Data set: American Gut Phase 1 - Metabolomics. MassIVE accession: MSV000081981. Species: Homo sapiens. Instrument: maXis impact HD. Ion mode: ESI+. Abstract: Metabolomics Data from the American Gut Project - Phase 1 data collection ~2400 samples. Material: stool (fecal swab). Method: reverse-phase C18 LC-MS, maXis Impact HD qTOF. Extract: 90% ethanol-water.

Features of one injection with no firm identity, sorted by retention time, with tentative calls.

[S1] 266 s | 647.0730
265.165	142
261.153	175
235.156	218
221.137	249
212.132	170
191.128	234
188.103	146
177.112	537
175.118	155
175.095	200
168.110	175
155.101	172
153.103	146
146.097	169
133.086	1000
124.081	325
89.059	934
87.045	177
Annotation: Small ions: 153.103 C8H13N2O+, 146.097 C10H12N+, 89.059 C4H9O2+. Often a marker: 89.059 (polyethylene glycol unit); isomers are possible. Formula: undetermined. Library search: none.

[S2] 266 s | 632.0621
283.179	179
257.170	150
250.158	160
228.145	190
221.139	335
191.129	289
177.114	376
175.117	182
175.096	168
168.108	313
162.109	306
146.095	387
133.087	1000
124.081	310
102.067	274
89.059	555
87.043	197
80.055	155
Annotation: Small ions: 87.043 C4H7O2+. Formula: undetermined. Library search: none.

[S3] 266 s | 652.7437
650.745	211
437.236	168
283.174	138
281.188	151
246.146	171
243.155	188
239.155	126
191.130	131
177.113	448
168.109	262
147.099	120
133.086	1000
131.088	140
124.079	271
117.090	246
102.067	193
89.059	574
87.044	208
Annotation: Small ions: 87.044 C4H7O2+. Formula: undetermined. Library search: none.
